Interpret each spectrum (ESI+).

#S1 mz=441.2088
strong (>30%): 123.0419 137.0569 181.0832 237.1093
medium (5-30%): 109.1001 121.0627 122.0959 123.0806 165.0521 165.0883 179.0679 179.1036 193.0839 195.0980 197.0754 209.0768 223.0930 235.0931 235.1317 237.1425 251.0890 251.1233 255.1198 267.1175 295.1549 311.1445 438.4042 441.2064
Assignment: Ion C20H34NaO9+, likely [M+Na]+ of C20H34O9; structure open. A better scan would help confirm this. (p = 0.72). Retention time: 6.9 min.
Peaks:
  m/z 441.2064 precursor
  m/z 255.1198 C11H20NaO5+
  m/z 251.0890 C11H16NaO5+
  m/z 237.1093 C11H18NaO4+
  m/z 235.1317 C14H19O3+
  m/z 235.0931 C11H16NaO4+
  m/z 223.0930 C10H16NaO4+
  m/z 195.0980 C9H16NaO3+
  m/z 193.0839 C9H14NaO3+
  m/z 179.1036 C9H16NaO2+
  m/z 179.0679 C8H12NaO3+
  m/z 165.0883 C8H14NaO2+
  m/z 165.0521 C7H10NaO3+
  m/z 121.0627 C6H10NaO+
  m/z 109.1001 C8H13+

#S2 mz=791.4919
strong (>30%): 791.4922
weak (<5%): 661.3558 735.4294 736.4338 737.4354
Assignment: Best ion formula, uncertain: C42H72NaO12+. A better scan would help confirm this. (p = 0.75). Retention time: 7.2 min.
Peaks:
  m/z 791.4922 precursor
  m/z 735.4294 C38H64NaO12+ (loss of C4H8)
  m/z 661.3558 C34H54NaO11+

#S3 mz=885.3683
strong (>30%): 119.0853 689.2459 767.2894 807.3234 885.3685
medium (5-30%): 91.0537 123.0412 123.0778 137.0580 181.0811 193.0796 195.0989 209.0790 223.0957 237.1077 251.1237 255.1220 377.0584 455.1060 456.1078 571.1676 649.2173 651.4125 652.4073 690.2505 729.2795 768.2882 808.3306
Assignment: Low-mass fragments fit 119.0853 C9H11+, 91.0537 C7H7+. Retention time: 6.7 min.

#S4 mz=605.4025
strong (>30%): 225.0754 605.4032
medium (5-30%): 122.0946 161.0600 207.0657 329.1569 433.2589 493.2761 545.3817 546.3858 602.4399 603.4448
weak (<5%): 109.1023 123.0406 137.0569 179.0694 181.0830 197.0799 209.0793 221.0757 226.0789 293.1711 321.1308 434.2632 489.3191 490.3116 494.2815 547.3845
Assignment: Best ion formula, uncertain: C33H58NaO8+. (p = 0.58). Retention time: 7.1 min.
Peaks:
  m/z 605.4032 precursor
  m/z 493.2761 C25H42NaO8+
  m/z 489.3191 C27H46NaO6+
  m/z 329.1569 C14H26NaO7+
  m/z 321.1308 C15H22NaO6+
  m/z 293.1711 C15H26NaO4+
  m/z 225.0754 C11H13O5+
  m/z 207.0657 C11H11O4+
  m/z 197.0799 C10H13O4+
  m/z 179.0694 C10H11O3+
  m/z 161.0600 C10H9O2+

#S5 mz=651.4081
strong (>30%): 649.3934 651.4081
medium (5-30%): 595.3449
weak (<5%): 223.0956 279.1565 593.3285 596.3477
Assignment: Neutral losses: C4H8 to 595.3449. Candidate ion formulas, none certain: C34H60NaO10+ (score 0.67, explains 79%). The first would be C34H60O10 as [M+Na]+. If C34H60NaO10+: fragments: 595.3449 C30H52NaO10+, 593.3285 C30H50NaO10+, 279.1565 C14H24NaO4+, 223.0956 C12H15O4+. Retention time: 6.7 min.

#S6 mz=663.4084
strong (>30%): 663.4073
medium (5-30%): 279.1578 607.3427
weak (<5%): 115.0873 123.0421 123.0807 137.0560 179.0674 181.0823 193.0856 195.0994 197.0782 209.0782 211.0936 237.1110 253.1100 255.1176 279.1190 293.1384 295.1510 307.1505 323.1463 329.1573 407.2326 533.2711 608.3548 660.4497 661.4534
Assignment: Best ion formula, uncertain: C35H60NaO10+. (p = 0.55). Retention time: 6.8 min.
Peaks:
  m/z 663.4073 precursor
  m/z 607.3427 C31H52NaO10+ (loss of C4H8)
  m/z 533.2711 C27H42NaO9+
  m/z 329.1573 C14H26NaO7+
  m/z 323.1463 C15H24NaO6+
  m/z 307.1505 C15H24NaO5+
  m/z 295.1510 C14H24NaO5+
  m/z 293.1384 C16H21O5+
  m/z 279.1578 C16H23O4+
  m/z 279.1190 C13H20NaO5+
  m/z 237.1110 C13H17O4+
  m/z 211.0936 C9H16NaO4+
  m/z 197.0782 C8H14NaO4+
  m/z 195.0994 C9H16NaO3+
  m/z 193.0856 C11H13O3+
  m/z 179.0674 C8H12NaO3+

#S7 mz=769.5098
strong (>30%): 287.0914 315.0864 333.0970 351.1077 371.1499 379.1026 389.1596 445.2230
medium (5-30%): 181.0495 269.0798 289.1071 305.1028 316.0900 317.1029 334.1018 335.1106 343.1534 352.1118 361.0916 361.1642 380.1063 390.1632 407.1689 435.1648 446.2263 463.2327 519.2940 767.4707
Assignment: Best ion formula, uncertain: C42H73O12+. This ion alone may not settle the call. (p = 0.51). Retention time: 7.1 min.
Peaks:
  m/z 407.1689 C21H27O8+
  m/z 389.1596 C21H25O7+
  m/z 379.1026 C18H19O9+
  m/z 361.1642 C20H25O6+
  m/z 361.0916 C18H17O8+
  m/z 351.1077 C17H19O8+
  m/z 343.1534 C20H23O5+
  m/z 333.0970 C17H17O7+
  m/z 315.0864 C17H15O6+
  m/z 289.1071 C16H17O5+
  m/z 287.0914 C16H15O5+
  m/z 269.0798 C16H13O4+
  m/z 181.0495 C9H9O4+

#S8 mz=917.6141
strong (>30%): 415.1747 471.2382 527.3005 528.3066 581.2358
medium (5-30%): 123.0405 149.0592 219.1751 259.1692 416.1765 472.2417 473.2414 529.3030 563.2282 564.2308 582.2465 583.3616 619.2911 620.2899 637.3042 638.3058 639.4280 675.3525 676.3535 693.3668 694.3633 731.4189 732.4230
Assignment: [M+H]+ of C56H84O10; best candidate, uncertain: CC(C)(C)c1cc(CCC(=O)OCC(CO)(COC(=O)CCc2cc(C(C)(C)C)c(O)c(C(C)(C)C)c2)COC(=O)CCc2cc(C(C)(C)C)c(O)c(C(C)(C)C)c2)cc(C(C)(C)C)c1O. A better scan would help confirm this. (p = 0.68). Retention time: 7.0 min.
Chance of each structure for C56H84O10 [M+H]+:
  CC(C)(C)c1cc(CCC(=O)OCC(CO)(COC(=O)CCc2cc(C(C)(C)C)c(O)c(C(C)(C)C)c2)COC(=O)CCc2cc(C(C)(C)C)c(O)c(C(C)(C)C)c2)cc(C(C)(C)C)c1O 0.68
  not listed 0.32
Peaks:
  m/z 675.3525 C40H51O9+
  m/z 619.2911 C36H43O9+
  m/z 583.3616 C35H51O7+
  m/z 581.2358 C32H37O10+
  m/z 563.2282 C32H35O9+
  m/z 527.3005 C31H43O7+
  m/z 471.2382 C27H35O7+
  m/z 415.1747 C23H27O7+
  m/z 259.1692 C17H23O2+
  m/z 149.0592 C9H9O2+

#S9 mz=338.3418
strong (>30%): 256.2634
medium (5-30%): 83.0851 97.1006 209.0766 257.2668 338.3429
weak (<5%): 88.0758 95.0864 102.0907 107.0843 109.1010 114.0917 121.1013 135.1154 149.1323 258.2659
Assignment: Ion C22H44NO+, likely [M+H]+ of C22H43NO; structure open. Likely class: Fatty Acyls. (p = 0.81). Retention time: 6.7 min.
Chance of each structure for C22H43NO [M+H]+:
  N-cyclohexylhexadecanamide, CCCCCCCCCCCCCCCC(=O)NC1CCCCC1 0.41
  not listed 0.59
Peaks:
  m/z 338.3429 precursor
  m/z 256.2634 C16H34NO+ (loss of C6H10)
  m/z 149.1323 C11H17+
  m/z 121.1013 C9H13+
  m/z 109.1010 C8H13+
  m/z 107.0843 C8H11+
  m/z 97.1006 C7H13+
  m/z 88.0758 C4H10NO+
  m/z 83.0851 C6H11+

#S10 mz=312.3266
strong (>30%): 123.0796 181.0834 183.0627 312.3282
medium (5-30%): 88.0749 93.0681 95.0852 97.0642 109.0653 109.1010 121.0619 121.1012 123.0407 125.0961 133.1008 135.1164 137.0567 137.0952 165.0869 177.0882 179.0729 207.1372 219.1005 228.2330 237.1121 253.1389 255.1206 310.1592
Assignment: Low-mass fragments fit 109.1010 C8H13+, 97.0642 C6H9O+, 95.0852 C7H11+. Retention time: 6.8 min.

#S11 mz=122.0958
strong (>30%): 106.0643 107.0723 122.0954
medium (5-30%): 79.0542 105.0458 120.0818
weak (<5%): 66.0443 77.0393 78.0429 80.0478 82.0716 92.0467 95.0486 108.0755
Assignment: Low-mass fragments fit 79.0542 C6H7+. Retention time: 7.1 min.

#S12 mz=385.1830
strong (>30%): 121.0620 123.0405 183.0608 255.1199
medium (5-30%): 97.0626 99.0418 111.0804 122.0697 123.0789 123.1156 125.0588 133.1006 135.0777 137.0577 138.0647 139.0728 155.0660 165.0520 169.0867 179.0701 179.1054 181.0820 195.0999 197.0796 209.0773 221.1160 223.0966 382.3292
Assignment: Low-mass fragments fit 133.1006 C10H13+, 111.0804 C7H11O+. Retention time: 6.7 min.

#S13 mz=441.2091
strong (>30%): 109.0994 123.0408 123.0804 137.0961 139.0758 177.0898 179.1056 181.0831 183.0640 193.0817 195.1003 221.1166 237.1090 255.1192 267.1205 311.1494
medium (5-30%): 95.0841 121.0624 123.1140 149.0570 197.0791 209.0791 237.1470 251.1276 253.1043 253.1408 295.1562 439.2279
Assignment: Ion C20H34NaO9+, likely [M+Na]+ of C20H34O9; structure open. A better scan would help confirm this. (p = 0.77). Retention time: 6.5 min.
Peaks:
  m/z 311.1494 C16H23O6+
  m/z 267.1205 C12H20NaO5+
  m/z 255.1192 C11H20NaO5+
  m/z 253.1408 C12H22NaO4+
  m/z 253.1043 C11H18NaO5+
  m/z 251.1276 C14H19O4+
  m/z 237.1090 C11H18NaO4+
  m/z 221.1166 C13H17O3+
  m/z 195.1003 C11H15O3+
  m/z 183.0640 C9H11O4+
  m/z 179.1056 C11H15O2+
  m/z 177.0898 C11H13O2+
  m/z 149.0570 C7H10NaO2+
  m/z 139.0758 C8H11O2+
  m/z 137.0961 C9H13O+
  m/z 121.0624 C6H10NaO+

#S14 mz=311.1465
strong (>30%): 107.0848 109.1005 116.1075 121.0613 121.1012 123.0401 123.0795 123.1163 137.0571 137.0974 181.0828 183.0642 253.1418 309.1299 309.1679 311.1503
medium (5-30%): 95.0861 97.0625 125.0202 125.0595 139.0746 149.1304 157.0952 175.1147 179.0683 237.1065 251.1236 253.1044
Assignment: Best ion formula, uncertain: C14H24NaO6+. (p = 0.55). Retention time: 6.9 min.
Peaks:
  m/z 253.1044 C11H18NaO5+ (loss of C3H6O)
  m/z 183.0642 C9H11O4+
  m/z 179.0683 C8H12NaO3+
  m/z 139.0746 C8H11O2+
  m/z 125.0595 C7H9O2+
  m/z 125.0202 C4H6NaO3+
  m/z 123.1163 C9H15+
  m/z 121.1012 C9H13+
  m/z 121.0613 C6H10NaO+
  m/z 109.1005 C8H13+
  m/z 107.0848 C8H11+
  m/z 97.0625 C4H10NaO+
  m/z 95.0861 C7H11+

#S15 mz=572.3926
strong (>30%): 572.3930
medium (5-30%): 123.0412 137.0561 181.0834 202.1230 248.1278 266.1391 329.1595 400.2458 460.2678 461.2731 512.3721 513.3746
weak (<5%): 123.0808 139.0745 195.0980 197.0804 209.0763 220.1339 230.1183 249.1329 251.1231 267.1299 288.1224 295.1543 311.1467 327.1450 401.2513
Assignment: Not annotated. Retention time: 6.8 min.

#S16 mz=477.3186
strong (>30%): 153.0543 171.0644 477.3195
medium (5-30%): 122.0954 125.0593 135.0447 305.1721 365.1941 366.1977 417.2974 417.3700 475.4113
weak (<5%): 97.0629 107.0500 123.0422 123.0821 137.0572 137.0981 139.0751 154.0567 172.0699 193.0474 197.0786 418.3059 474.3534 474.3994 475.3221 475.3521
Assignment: Ion C26H46NaO6+, likely [M+Na]+ of C26H46O6; structure open. (p = 0.88). Retention time: 6.7 min.
Chance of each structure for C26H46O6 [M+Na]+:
  CCCCC(CC)COC(=O)C1CCC(OC(C)=O)CC1C(=O)OCC(CC)CCCC (in silico) 0.06
  CCCCC(CC)COC(=O)C1CC(OC(C)=O)CC(C(=O)OCC(CC)CCCC)C1 (in silico) 0.04
  not listed 0.90
Peaks:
  m/z 477.3195 precursor
  m/z 417.2974 C24H42NaO4+ (loss of C2H4O2)
  m/z 365.1941 C18H30NaO6+
  m/z 305.1721 C16H26NaO4+
  m/z 197.0786 C8H14NaO4+
  m/z 193.0474 C8H10NaO4+
  m/z 171.0644 C8H11O4+
  m/z 153.0543 C8H9O3+
  m/z 139.0751 C8H11O2+
  m/z 135.0447 C8H7O2+
  m/z 125.0593 C7H9O2+
  m/z 97.0629 C4H10NaO+

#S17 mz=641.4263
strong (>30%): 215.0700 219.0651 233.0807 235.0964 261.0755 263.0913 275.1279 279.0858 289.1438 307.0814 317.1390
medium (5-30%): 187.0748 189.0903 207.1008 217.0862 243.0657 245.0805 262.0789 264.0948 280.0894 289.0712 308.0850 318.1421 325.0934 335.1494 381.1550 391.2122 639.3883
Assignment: Best ion formula, uncertain: C35H61O10+. This ion alone may not settle the call. (p = 0.66). Retention time: 6.8 min.
Peaks:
  m/z 335.1494 C18H23O6+
  m/z 307.0814 C15H15O7+
  m/z 289.1438 C17H21O4+
  m/z 289.0712 C15H13O6+
  m/z 279.0858 C14H15O6+
  m/z 275.1279 C16H19O4+
  m/z 263.0913 C14H15O5+
  m/z 261.0755 C14H13O5+
  m/z 245.0805 C14H13O4+
  m/z 243.0657 C14H11O4+
  m/z 235.0964 C13H15O4+
  m/z 233.0807 C13H13O4+
  m/z 219.0651 C12H11O4+
  m/z 217.0862 C13H13O3+
  m/z 215.0700 C13H11O3+
  m/z 207.1008 C12H15O3+
  m/z 189.0903 C12H13O2+
  m/z 187.0748 C12H11O2+

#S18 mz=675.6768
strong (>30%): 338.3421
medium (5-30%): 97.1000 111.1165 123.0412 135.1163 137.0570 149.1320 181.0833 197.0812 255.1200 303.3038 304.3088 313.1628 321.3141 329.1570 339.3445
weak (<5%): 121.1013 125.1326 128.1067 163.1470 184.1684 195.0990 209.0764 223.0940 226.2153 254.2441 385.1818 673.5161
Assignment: Tentatively the lipid FA 22:1 amide (C22H43NO, [2M+H]+). This ion alone may not settle the call. (p = 0.84). Retention time: 6.8 min.
Peaks:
  m/z 338.3421 C22H44NO+
  m/z 321.3141 C22H41O+
  m/z 303.3038 C22H39+
  m/z 226.2153 C14H28NO+
  m/z 184.1684 C11H22NO+
  m/z 163.1470 C12H19+
  m/z 149.1320 C11H17+
  m/z 135.1163 C10H15+
  m/z 128.1067 C7H14NO+
  m/z 125.1326 C9H17+
  m/z 121.1013 C9H13+
  m/z 111.1165 C8H15+

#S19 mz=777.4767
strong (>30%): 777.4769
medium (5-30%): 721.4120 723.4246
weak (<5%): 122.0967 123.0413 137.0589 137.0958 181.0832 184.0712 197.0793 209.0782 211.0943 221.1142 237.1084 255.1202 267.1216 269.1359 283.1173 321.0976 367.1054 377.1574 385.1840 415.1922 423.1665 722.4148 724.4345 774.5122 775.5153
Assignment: Neutral losses: C4H8 to 721.4120. Low-mass fragments fit 137.0958 C9H13O+, 122.0967 C8H12N+. Retention time: 7.0 min.

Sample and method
Sample origin: Aureobasidium pullulans
Mass spectrometer: impact HD
Preparation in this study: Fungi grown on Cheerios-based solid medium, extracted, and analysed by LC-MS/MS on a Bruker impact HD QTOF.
Sample: medium: Cheerios-based medium; material: fungal culture extract
Data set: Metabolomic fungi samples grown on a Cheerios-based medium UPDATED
Keywords: Metabolomic, fungi, Microbes, Cheerios
Repository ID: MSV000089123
